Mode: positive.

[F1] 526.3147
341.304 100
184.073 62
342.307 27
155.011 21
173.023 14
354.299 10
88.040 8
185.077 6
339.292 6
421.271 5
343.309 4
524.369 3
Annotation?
Ion formula C24H49NO9P+; adduct and structure open. It comes off at 7.6 min.

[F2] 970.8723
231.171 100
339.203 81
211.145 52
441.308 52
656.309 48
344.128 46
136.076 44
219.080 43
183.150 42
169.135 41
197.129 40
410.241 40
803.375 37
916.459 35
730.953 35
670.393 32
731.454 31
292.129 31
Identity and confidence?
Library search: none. No formula scored well. Fragments with one fitting formula: 169.135 C9H17N2O+, 136.076 C8H10NO+. Commonly read as 136.076 (tyrosine immonium), though other structures fit. It comes off at 5.6 min.

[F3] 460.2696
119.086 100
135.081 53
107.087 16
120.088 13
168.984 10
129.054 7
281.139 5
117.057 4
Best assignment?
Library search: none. No formula scored well. Fragments with one fitting formula: 135.081 C9H11O+, 119.086 C9H11+. It comes off at 6.3 min.

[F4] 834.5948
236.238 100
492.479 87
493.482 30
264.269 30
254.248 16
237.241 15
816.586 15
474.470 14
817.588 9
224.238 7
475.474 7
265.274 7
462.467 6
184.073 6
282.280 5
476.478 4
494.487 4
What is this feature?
Ion formula C44H84NO13+; adduct and structure open. It comes off at 9.6 min.

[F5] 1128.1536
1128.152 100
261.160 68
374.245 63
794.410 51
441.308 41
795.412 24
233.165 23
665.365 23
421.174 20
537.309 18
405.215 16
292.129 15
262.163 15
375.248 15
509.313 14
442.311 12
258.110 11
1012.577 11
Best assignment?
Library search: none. No formula scored well. It comes off at 5.3 min.

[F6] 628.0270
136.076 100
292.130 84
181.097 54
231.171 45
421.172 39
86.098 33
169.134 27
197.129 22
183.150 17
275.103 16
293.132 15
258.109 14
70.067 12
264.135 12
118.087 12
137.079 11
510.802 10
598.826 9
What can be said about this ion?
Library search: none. No formula scored well. Fragments with one fitting formula: 169.134 C9H17N2O+, 136.076 C8H10NO+, 118.087 C5H12NO2+. Commonly read as 136.076 (tyrosine immonium), though other structures fit. It comes off at 4.9 min.

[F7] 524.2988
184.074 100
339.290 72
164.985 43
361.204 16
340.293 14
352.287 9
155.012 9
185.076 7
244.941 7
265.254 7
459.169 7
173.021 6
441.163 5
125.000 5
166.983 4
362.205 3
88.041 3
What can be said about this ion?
Lipid LPS 18:1 (C24H46NO9P, [M+H]+); chains and positions are not fixed. It comes off at 7.1 min.

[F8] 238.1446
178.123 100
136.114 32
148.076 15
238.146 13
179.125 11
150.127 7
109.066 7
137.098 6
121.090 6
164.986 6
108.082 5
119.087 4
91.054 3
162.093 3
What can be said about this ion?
Likely formula C13H19NO3 ([M+H]+, ion C13H20NO3+). It comes off at 5.4 min.
Peaks: 238.146 C13H20NO3+ precursor; 178.123 C11H16NO+; 148.076 C9H10NO+; 137.098 C9H13O+; 136.114 C9H14N+; 119.087 C9H11+; 109.066 C7H9O+; 108.082 C7H10N+

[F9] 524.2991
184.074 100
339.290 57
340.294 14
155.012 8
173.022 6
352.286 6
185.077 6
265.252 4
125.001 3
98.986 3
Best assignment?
A weak lead: LPS 18:1, C24H46NO9P, [M+H]+. It comes off at 7.1 min.
Peaks: 352.286 C21H38NO3+; 184.074 C5H15NO4P+; 173.022 C3H10O6P+; 155.012 C3H8O5P+

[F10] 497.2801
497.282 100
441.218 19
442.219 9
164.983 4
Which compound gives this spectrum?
Likely formula C28H43O4P ([M+Na]+, ion C28H43NaO4P+). Class: Organic phosphoric acids and derivatives. Another ion of the same compound would help confirm this. It comes off at 8.3 min.
Peaks: 497.282 C28H43NaO4P+ precursor; 441.218 C24H35NaO4P+

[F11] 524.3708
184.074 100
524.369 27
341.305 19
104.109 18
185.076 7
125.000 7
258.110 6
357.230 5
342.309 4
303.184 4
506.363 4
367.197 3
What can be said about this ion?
Ion formula C26H55NO7P+; adduct and structure open. Class: Glycerophospholipids. A better scan would help confirm this. It comes off at 7.7 min.
Peaks: 524.369 C26H55NO7P+ precursor; 184.074 C5H15NO4P+; 125.000 C2H6O4P+

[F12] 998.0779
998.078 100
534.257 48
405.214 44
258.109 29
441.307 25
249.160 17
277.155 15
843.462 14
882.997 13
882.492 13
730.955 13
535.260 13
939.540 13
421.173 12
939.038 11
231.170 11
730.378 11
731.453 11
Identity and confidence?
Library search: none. No formula scored well. It comes off at 5.0 min.

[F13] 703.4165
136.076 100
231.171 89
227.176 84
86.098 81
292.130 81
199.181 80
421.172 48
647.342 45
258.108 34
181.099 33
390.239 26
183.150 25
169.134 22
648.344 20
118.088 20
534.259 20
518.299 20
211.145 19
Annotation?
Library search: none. No formula scored well. Fragments with one fitting formula: 169.134 C9H17N2O+, 136.076 C8H10NO+. Commonly read as 136.076 (tyrosine immonium), though other structures fit. It comes off at 5.1 min.

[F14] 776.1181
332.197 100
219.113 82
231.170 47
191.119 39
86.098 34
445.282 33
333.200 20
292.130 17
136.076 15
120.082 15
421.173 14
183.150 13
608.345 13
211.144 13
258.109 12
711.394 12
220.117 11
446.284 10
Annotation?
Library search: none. No formula scored well. Fragments with one fitting formula: 136.076 C8H10NO+, 120.082 C8H10N+. Commonly read as 136.076 (tyrosine immonium), though other structures fit. It comes off at 5.3 min.

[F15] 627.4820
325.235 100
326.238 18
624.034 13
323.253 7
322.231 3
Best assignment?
Ion formula C34H68NaO8+; adduct and structure open. It comes off at 7.8 min.

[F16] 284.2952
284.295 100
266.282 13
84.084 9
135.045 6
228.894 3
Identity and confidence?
Ion formula C18H38NO+; adduct and structure open. It comes off at 9.7 min.

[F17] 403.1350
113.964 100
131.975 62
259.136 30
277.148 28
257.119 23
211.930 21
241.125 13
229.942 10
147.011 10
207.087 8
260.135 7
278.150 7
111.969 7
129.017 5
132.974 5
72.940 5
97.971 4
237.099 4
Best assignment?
Probably not a sample metabolite as such: iron adduct ion, FeC16H31N2O4S+. It comes off at 6.4 min.

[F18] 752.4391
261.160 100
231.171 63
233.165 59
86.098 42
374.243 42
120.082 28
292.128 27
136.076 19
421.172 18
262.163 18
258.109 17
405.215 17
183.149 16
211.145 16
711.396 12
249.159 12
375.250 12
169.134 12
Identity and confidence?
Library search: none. No formula scored well. Fragments with one fitting formula: 136.076 C8H10NO+, 120.082 C8H10N+. Commonly read as 136.076 (tyrosine immonium), 120.082 (phenylalanine immonium), though other structures fit. It comes off at 5.3 min.

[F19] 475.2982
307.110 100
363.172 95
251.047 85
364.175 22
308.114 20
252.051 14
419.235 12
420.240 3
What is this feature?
Likely formula C28H43O4P ([M+H]+, ion C28H44O4P+). It comes off at 8.3 min.

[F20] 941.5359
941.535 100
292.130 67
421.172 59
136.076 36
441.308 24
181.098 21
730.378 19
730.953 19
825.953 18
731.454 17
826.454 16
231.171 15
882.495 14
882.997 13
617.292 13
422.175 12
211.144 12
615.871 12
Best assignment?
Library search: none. No formula scored well. Fragments with one fitting formula: 136.076 C8H10NO+. Commonly read as 136.076 (tyrosine immonium), though other structures fit. It comes off at 4.9 min.

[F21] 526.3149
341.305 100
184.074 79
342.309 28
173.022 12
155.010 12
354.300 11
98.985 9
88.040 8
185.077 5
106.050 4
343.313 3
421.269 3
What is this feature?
Ion formula C24H49NO9P+; adduct and structure open. It comes off at 7.5 min.

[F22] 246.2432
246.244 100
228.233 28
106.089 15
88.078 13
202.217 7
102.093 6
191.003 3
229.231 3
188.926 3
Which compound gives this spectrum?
Ion formula C14H32NO2+; adduct and structure open. A better scan would help confirm this. It comes off at 5.1 min.
Possible structures (probability): 2-[decyl(2-hydroxyethyl)amino]ethanol, CCCCCCCCCCN(CCO)CCO as [M+H]+, p=0.39; Myristic acid, CCCCCCCCCCCCCC(=O)O as [M+NH4]+, p=0.11; other, p=0.50
Peaks: 246.244 C14H32NO2+ precursor; 228.233 C14H30NO+; 202.217 C12H28NO+; 102.093 C5H12NO+

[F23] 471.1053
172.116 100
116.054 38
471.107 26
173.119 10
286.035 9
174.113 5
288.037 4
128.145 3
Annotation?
Probably not a sample metabolite as such: aluminium adduct ion, AlC17H25O12Na+. It comes off at 9.4 min.

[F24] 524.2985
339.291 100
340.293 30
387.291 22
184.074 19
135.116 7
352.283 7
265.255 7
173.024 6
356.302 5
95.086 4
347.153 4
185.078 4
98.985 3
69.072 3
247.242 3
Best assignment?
A weak lead: LPS 18:1, C24H46NO9P, [M+H]+. It comes off at 6.9 min.
Peaks: 339.291 C21H39O3+; 265.255 C18H33O+; 184.074 C5H15NO4P+; 95.086 C7H11+

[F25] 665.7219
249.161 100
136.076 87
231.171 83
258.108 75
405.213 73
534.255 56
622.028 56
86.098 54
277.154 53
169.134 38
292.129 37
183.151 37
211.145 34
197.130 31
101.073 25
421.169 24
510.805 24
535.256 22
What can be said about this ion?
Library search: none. No formula scored well. Fragments with one fitting formula: 136.076 C8H10NO+. Commonly read as 136.076 (tyrosine immonium), though other structures fit. It comes off at 5.0 min.

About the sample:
Source given for the study: food metagenome
MS platform: maXis
Material: Cream_heavy_fluid
Extract: ethanol
Method: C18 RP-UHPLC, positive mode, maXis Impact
Data set: GFOP - Food - Plate8 normalLQ
